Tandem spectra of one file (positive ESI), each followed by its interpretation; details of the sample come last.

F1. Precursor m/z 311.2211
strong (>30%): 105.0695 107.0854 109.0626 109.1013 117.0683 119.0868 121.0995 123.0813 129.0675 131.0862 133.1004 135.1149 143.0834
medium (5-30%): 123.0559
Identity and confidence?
The ion is C18H31O4+. Much of the strong signal is not assigned to this ion. Retention 6.9 min.

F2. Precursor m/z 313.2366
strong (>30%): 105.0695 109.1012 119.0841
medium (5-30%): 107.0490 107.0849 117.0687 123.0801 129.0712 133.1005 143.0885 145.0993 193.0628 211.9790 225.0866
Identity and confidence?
Likely formula C18H32O4 ([M+H]+, ion C18H33O4+). Estimated probability 0.77. Retention 7.4 min.
Peak formulas, by exact mass: 123.0801 C8H11O+ | 119.0841 C9H11+ | 117.0687 C9H9+ | 109.1012 C8H13+ | 107.0849 C8H11+ | 107.0490 C7H7O+ | 105.0695 C8H9+

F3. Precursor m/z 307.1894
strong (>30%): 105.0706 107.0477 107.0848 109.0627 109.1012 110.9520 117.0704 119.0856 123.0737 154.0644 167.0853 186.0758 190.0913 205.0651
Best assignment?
Best ion formula, uncertain: C18H27O4+. Retention 7.2 min.

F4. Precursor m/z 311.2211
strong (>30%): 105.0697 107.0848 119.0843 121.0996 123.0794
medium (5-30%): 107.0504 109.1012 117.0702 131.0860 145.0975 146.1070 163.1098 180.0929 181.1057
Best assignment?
Likely formula C18H30O4 ([M+H]+, ion C18H31O4+). Estimated probability 0.77. Retention 6.9 min.
Peak formulas, by exact mass: 123.0794 C8H11O+ | 119.0843 C9H11+ | 117.0702 C9H9+ | 109.1012 C8H13+ | 107.0848 C8H11+ | 105.0697 C8H9+

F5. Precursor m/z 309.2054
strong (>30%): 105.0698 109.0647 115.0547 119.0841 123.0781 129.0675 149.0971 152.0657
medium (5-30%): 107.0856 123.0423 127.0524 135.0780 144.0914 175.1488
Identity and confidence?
Best ion formula, uncertain: C18H29O4+. Much of the strong signal is not assigned to this ion. Retention 7.1 min.

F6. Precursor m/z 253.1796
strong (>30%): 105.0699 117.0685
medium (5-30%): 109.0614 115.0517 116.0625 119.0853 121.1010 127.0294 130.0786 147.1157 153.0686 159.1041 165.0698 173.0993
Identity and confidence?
Best ion formula, uncertain: C15H25O3+. Estimated probability 0.80. Retention 7.1 min.
Peak formulas, by exact mass: 147.1157 C11H15+ | 119.0853 C9H11+ | 117.0685 C9H9+ | 105.0699 C8H9+

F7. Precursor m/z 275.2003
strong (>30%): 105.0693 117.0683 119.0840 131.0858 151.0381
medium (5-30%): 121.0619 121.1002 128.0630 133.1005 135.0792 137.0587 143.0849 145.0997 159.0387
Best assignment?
The ion is C18H27O2+. This scan alone may not settle the call. Estimated probability 0.95. Retention 7.1 min.
Peak formulas, by exact mass: 145.0997 C11H13+ | 143.0849 C11H11+ | 137.0587 C8H9O2+ | 135.0792 C9H11O+ | 131.0858 C10H11+ | 119.0840 C9H11+ | 117.0683 C9H9+ | 105.0693 C8H9+

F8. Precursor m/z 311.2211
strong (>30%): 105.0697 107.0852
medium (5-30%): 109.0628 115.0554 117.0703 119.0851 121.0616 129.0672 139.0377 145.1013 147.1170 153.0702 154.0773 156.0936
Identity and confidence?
Best ion formula, uncertain: C18H31O4+. Estimated probability 0.89. Retention 7.0 min.
Peak formulas, by exact mass: 156.0936 C12H12+• | 154.0773 C12H10+• | 147.1170 C11H15+ | 145.1013 C11H13+ | 139.0377 C7H7O3+ | 119.0851 C9H11+ | 107.0852 C8H11+ | 105.0697 C8H9+

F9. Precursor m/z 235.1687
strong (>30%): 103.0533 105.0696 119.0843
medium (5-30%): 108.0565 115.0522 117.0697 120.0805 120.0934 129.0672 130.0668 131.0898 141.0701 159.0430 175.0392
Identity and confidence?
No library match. Ranked ion formulas (unconfirmed): C15H23O2+, score 0.62. Under C15H23O2+: fragment formulas: 119.0843 C9H11+, 117.0697 C9H9+, 105.0696 C8H9+, 103.0533 C8H7+. Retention 7.0 min.

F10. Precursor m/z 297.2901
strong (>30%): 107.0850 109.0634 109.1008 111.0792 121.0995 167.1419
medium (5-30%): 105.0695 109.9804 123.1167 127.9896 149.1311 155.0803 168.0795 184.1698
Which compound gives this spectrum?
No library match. Formula: undetermined. Small ions: 167.1419 C11H19O+, 123.1167 C9H15+, 109.1008 C8H13+. Retention 7.5 min.

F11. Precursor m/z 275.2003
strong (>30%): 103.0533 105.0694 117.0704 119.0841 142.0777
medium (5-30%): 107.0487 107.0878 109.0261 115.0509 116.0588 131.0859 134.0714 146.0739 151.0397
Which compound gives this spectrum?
The ion is C18H27O2+. This scan alone may not settle the call. Estimated probability 0.96. Retention 7.2 min.
Peak formulas, by exact mass: 142.0777 C11H10+• | 134.0714 C9H10O+• | 119.0841 C9H11+ | 107.0487 C7H7O+ | 105.0694 C8H9+ | 103.0533 C8H7+

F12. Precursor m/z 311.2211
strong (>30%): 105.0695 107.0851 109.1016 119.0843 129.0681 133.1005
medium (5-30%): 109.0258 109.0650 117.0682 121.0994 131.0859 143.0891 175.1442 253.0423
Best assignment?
Likely formula C18H30O4 ([M+H]+, ion C18H31O4+). Estimated probability 0.72. Retention 6.9 min.
Peak formulas, by exact mass: 119.0843 C9H11+ | 109.0650 C7H9O+ | 107.0851 C8H11+ | 105.0695 C8H9+

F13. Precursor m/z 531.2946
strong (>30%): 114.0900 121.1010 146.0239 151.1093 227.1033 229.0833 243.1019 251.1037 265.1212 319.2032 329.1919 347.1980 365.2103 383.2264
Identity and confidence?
Best ion formula, uncertain: C30H43O8+. This scan alone may not settle the call. Retention 7.0 min.

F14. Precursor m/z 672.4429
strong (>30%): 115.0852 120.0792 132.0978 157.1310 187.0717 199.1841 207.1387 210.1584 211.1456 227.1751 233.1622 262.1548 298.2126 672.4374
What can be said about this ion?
Best ion formula, uncertain: C35H58N7O6+. Estimated probability 0.59. Retention 7.4 min.
Peak formulas, by exact mass: 672.4374 C35H58N7O6+ (precursor) | 262.1548 C16H22O3+• | 233.1622 C12H19N5+• | 227.1751 C12H23N2O2+ | 210.1584 C11H20N3O+ | 187.0717 C8H7N6+ | 120.0792 C8H10N+ | 115.0852 C5H11N2O+

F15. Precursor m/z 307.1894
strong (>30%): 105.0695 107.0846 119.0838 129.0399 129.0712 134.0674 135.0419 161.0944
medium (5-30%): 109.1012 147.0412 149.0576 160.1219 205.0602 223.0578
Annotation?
Best ion formula, uncertain: C18H27O4+. Much of the strong signal is not assigned to this ion. Retention 7.3 min.

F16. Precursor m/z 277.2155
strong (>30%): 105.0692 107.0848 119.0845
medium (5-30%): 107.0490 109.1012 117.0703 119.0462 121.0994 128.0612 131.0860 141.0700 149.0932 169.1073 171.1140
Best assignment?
Likely formula C18H28O2 ([M+H]+, ion C18H29O2+). This scan alone may not settle the call. Estimated probability 0.70. Retention 7.5 min.
Peak formulas, by exact mass: 141.0700 C11H9+ | 128.0612 C10H8+• | 119.0845 C9H11+ | 109.1012 C8H13+ | 107.0848 C8H11+ | 107.0490 C7H7O+ | 105.0692 C8H9+

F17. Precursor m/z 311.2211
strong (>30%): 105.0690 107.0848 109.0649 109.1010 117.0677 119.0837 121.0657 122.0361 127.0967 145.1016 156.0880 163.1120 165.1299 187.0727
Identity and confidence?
Likely formula C18H30O4 ([M+H]+, ion C18H31O4+). Much of the strong signal is not assigned to this ion. Retention 7.2 min.

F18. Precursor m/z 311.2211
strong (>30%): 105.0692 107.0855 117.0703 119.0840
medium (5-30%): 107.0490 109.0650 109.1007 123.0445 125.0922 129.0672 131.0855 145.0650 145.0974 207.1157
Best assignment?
Likely formula C18H30O4 ([M+H]+, ion C18H31O4+). Estimated probability 0.72. Retention 7.0 min.
Peak formulas, by exact mass: 145.0650 C10H9O+ | 131.0855 C10H11+ | 119.0840 C9H11+ | 117.0703 C9H9+ | 109.1007 C8H13+ | 109.0650 C7H9O+ | 107.0855 C8H11+ | 107.0490 C7H7O+ | 105.0692 C8H9+

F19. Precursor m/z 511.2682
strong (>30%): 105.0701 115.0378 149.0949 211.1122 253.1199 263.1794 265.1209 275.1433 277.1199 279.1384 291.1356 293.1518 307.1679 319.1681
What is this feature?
Best ion formula, uncertain: C30H39O7+. Retention 7.0 min.

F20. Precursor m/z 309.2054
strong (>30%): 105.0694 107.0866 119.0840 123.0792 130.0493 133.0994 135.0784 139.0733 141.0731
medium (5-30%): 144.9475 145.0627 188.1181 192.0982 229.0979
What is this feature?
Likely formula C18H28O4 ([M+H]+, ion C18H29O4+). Retention 7.2 min.

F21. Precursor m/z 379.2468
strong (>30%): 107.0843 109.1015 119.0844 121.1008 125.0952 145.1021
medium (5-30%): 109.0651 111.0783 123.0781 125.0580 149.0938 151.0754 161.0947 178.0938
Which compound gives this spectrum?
Likely formula C22H34O5 ([M+H]+, ion C22H35O5+). Estimated probability 0.74. Retention 7.3 min.
Peak formulas, by exact mass: 161.0947 C11H13O+ | 151.0754 C9H11O2+ | 125.0952 C8H13O+ | 119.0844 C9H11+ | 109.1015 C8H13+ | 109.0651 C7H9O+ | 107.0843 C8H11+

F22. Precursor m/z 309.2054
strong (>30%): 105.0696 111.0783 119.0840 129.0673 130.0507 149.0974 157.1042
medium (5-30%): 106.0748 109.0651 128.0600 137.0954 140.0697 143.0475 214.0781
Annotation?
The ion is C18H29O4+. Much of the strong signal is not assigned to this ion. Retention 7.1 min.

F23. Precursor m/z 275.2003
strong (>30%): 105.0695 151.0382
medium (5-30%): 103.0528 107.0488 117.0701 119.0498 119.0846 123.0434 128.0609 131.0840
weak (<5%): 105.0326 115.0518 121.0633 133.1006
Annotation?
Best ion formula, uncertain: C18H27O2+. Estimated probability 0.68. Retention 6.8 min.
Peak formulas, by exact mass: 131.0840 C10H11+ | 123.0434 C7H7O2+ | 121.0633 C8H9O+ | 119.0846 C9H11+ | 117.0701 C9H9+ | 107.0488 C7H7O+ | 105.0695 C8H9+ | 105.0326 C7H5O+ | 103.0528 C8H7+

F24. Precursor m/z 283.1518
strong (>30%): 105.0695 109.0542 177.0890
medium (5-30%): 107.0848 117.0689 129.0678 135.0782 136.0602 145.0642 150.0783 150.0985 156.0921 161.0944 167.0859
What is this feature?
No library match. Formula: undetermined. Small ions: 117.0689 C9H9+, 107.0848 C8H11+, 105.0695 C8H9+. Retention 6.9 min.

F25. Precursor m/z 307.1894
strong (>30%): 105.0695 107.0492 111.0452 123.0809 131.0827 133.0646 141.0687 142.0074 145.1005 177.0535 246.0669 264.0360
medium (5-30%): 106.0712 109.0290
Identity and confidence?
The ion is C18H27O4+. Retention 7.1 min.

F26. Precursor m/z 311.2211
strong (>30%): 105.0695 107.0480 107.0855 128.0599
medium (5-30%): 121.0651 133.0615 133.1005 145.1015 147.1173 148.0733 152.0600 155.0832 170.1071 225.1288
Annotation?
Likely formula C18H30O4 ([M+H]+, ion C18H31O4+). Retention 7.0 min.

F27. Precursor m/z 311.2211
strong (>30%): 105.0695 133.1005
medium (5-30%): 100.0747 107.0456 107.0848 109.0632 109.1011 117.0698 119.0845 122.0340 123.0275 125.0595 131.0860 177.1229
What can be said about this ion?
Likely formula C18H30O4 ([M+H]+, ion C18H31O4+). Estimated probability 0.74. Retention 7.0 min.
Peak formulas, by exact mass: 125.0595 C7H9O2+ | 119.0845 C9H11+ | 117.0698 C9H9+ | 109.1011 C8H13+ | 107.0848 C8H11+ | 105.0695 C8H9+

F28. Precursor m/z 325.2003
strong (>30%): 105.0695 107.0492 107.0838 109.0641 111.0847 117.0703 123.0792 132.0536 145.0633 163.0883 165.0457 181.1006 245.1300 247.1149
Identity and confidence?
The ion is C18H29O5+. Retention 7.2 min.

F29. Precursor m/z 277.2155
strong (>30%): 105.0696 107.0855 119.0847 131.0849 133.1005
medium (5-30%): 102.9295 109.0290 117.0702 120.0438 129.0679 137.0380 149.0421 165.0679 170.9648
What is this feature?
Likely formula C18H28O2 ([M+H]+, ion C18H29O2+). Estimated probability 0.76. Retention 7.4 min.
Peak formulas, by exact mass: 131.0849 C10H11+ | 119.0847 C9H11+ | 117.0702 C9H9+ | 107.0855 C8H11+ | 105.0696 C8H9+

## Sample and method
Organism or sample type: Oldenlandia diffusa
MS platform: 6545 Q-TOF LC/MS
Study design: Herbal medicine extract of Oldenlandia diffusa (BHSSC) was prepared with 50% ethanol and profiled by LC-Q-TOF in positive ion mode. Five replicate data-dependent acquisition runs are provided with no comparison groups.
Preparation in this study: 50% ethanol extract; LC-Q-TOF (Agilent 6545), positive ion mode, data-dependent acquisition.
Material: herbal medicine (traditional Chinese medicine) extract
Extract: 50% ethanol
Title: TCM BHSSC 50% EtOH extract Positive ion data
Keywords: TCM, 50% EtOH extract
